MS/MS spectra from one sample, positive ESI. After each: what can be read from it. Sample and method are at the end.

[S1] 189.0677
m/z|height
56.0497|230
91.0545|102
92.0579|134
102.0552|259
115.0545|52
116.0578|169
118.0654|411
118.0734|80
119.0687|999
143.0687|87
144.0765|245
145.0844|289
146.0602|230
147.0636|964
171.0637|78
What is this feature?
By mass alone: 118.0654 C8H8N+, 115.0545 C9H7+, 102.0552 C4H8NO2+, 91.0545 C7H7+, 56.0497 C3H6N+. The spectrum may be mixed. It comes off at 4.4 min. CE 35.

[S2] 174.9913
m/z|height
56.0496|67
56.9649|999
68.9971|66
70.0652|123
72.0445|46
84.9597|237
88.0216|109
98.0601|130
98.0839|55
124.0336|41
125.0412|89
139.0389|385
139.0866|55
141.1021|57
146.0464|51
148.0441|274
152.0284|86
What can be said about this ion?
Reads as calcium adduct ion (CaC4H7O5+). The spectrum may be mixed. It comes off at 4.2 min. CE 35.

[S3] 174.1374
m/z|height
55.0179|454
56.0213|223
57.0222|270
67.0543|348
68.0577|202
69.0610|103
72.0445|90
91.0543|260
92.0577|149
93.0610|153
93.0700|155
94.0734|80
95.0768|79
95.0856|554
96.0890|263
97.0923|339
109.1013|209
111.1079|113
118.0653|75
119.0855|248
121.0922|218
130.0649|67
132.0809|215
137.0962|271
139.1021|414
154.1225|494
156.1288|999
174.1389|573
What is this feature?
By mass alone: 109.1013 C8H13+, 95.0856 C7H11+. The spectrum may be mixed. It comes off at 4.3 min. CE 35.

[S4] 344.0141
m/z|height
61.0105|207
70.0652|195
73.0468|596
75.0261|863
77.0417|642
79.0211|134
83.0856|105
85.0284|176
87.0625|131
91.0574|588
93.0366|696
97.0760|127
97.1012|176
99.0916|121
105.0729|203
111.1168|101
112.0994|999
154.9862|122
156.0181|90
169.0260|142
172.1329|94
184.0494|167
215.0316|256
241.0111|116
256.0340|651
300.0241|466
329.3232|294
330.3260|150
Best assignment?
Mass differences fit CO2 to 300.0241. By mass alone: 111.1168 C8H15+, 99.0916 C5H11N2+, 97.1012 C7H13+, 97.0760 C5H9N2+, 85.0284 C4H5O2+, 83.0856 C6H11+, 70.0652 C4H8N+. The spectrum may be mixed. It comes off at 4.2 min. CE 35.

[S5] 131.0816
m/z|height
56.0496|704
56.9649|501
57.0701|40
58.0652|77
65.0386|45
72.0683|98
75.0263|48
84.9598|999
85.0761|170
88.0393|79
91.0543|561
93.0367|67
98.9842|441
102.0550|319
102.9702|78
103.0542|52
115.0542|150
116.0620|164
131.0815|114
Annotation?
Likely formula C5H10N2O2 ([M+H]+, ion C5H11N2O2+). Much of the strong signal is not assigned to this ion. The spectrum may be mixed. It comes off at 4.2 min. CE 35.

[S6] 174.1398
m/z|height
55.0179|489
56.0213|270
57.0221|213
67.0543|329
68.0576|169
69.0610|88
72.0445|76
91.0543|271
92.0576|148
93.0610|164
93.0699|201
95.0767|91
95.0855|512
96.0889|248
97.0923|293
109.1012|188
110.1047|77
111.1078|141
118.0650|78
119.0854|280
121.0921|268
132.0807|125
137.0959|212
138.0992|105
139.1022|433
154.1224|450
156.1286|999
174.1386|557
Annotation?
Tentative composition C9H18NO2+. The selected precursor is its M+2 isotope peak. The spectrum may be mixed. It comes off at 4.3 min. CE 35.

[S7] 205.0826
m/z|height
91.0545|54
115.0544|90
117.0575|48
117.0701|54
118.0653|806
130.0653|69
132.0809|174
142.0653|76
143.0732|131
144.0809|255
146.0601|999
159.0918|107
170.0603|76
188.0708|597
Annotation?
Tentative composition C7H13N2O5+. A better scan would help confirm this. Much of the strong signal is not assigned to this ion. The spectrum may be mixed. It comes off at 4.4 min. CE 35.

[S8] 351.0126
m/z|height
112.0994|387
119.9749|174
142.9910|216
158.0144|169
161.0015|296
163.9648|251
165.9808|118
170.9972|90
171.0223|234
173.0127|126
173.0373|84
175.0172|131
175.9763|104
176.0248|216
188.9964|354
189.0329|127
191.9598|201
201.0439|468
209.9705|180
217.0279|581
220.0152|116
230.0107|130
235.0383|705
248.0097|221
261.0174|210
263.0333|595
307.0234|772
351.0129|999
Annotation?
Tentative formulas, best first: C10H11N2O10S+ (score 0.25, explains 85%). Mass differences fit CO2 to 307.0234. It comes off at 4.2 min. CE 35.

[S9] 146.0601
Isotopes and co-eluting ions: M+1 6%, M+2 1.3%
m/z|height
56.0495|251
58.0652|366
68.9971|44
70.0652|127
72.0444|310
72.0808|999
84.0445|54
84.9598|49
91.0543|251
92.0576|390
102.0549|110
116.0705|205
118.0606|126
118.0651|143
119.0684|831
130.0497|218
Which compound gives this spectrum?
Tentative composition C9H8NO+. May be an in-source fragment. Much of the strong signal is not assigned to this ion. It comes off at 4.4 min. CE 35.

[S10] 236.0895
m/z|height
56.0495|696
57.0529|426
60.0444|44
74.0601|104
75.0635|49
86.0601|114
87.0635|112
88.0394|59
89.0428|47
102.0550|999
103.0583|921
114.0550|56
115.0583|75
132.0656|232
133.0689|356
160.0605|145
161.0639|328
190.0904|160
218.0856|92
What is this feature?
By mass alone: 160.0605 C6H10NO4+, 132.0656 C5H10NO3+, 114.0550 C5H8NO2+, 102.0550 C4H8NO2+, 88.0394 C3H6NO2+, 86.0601 C4H8NO+, 74.0601 C3H8NO+, 56.0495 C3H6N+. The spectrum may be mixed. It comes off at 4.2 min. CE 35.

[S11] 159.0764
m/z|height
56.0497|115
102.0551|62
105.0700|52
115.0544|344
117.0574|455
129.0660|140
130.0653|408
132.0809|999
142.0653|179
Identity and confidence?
The ion is C6H11N2O3+. A better scan would help confirm this. Much of the strong signal is not assigned to this ion. The spectrum may be mixed. It comes off at 4.4 min. CE 35.

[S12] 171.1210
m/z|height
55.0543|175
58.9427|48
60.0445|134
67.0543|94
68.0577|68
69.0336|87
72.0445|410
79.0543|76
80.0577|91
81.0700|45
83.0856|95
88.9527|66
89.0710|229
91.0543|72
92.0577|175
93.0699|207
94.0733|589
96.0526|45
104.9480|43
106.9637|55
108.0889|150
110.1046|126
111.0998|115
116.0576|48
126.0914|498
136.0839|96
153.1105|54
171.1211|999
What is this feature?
Likely formula C9H15NO2 ([M+H]+, ion C9H16NO2+). The selected precursor is its M+1 isotope peak. The spectrum may be mixed. It comes off at 4.4 min. CE 35.

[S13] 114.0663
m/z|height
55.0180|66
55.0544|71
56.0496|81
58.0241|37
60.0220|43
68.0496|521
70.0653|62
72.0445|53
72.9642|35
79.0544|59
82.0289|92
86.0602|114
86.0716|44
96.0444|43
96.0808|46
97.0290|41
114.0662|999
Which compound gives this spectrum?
Likely formula C4H7N3O ([M+H]+, ion C4H8N3O+). The spectrum may be mixed. It comes off at 4.1 min. CE 35.

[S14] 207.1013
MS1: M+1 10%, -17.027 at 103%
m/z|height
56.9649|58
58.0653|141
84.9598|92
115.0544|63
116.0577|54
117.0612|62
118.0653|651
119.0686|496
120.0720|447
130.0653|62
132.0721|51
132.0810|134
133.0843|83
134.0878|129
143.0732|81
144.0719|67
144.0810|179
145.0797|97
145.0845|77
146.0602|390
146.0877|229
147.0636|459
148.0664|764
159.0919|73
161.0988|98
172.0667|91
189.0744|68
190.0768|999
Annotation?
By mass alone: 159.0919 C10H11N2+, 144.0810 C10H10N+, 132.0810 C9H10N+, 130.0653 C9H8N+, 115.0544 C9H7+, 58.0653 C3H8N+. It comes off at 4.4 min. CE 35.

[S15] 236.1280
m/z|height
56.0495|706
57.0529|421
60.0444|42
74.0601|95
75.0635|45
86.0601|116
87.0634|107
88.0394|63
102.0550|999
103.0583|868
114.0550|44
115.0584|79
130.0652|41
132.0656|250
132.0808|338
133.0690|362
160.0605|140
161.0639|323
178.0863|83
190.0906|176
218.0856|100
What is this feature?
Tentative composition C13H18NO3+. The spectrum may be mixed. It comes off at 4.4 min. CE 35.
Peaks:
56.0495 C3H6N+ (C10H12O3 lost)
60.0444 C2H6NO+ (C11H12O2 lost)
74.0601 C3H8NO+ (C10H10O2 lost)
86.0601 C4H8NO+ (C9H10O2 lost)
88.0394 C3H6NO2+ (C10H12O lost)
102.0550 C4H8NO2+ (C9H10O lost)
114.0550 C5H8NO2+ (C8H10O lost)
130.0652 C9H8N+ (C4H10O3 lost)
132.0656 C5H10NO3+ (C8H8 lost)
132.0808 C9H10N+ (C4H8O3 lost)
178.0863 C10H12NO2+ (C3H6O lost)

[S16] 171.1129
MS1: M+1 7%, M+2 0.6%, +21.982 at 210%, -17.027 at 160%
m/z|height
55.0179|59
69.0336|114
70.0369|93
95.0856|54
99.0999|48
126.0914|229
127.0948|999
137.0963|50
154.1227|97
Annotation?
The ion is C8H15N2O2+. Much of the strong signal is not assigned to this ion. It comes off at 4.5 min. CE 35.

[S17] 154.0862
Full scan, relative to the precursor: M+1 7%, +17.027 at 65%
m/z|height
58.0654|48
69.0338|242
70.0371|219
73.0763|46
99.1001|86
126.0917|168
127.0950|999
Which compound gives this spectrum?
The ion is C8H12NO2+. Much of the strong signal is not assigned to this ion. It comes off at 4.5 min. CE 35.

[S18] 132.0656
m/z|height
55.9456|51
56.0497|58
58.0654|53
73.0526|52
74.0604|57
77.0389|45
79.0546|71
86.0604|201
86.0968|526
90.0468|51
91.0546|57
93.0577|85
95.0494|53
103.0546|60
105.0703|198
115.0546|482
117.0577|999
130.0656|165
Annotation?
The ion is C5H10NO3+. A better scan would help confirm this. Much of the strong signal is not assigned to this ion. The spectrum may be mixed. It comes off at 4.4 min. CE 35.

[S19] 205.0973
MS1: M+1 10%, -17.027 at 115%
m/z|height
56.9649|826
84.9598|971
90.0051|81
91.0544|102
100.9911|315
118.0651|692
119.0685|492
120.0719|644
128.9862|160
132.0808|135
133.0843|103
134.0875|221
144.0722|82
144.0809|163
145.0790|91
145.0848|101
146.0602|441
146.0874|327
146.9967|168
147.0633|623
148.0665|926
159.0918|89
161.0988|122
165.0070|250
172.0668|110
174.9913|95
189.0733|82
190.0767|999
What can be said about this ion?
The ion is C11H13N2O2+. Much of the strong signal is not assigned to this ion. It comes off at 4.3 min. CE 35.

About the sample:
Instrument: Thermo Orbitrap ID-X tribrid
Study design: Plasma metabolomics of adult COVID-19 patients to find metabolite changes linked to disease severity (non-severe outpatients versus severe hospitalized patients).
Sample metadata: run type: pooled QC; material: Blood (plasma); chromatography: Reversed phase; Thermo Accucore C18 (100 2.1mm, 2.6um)
Title: Metabolomics of COVID patients
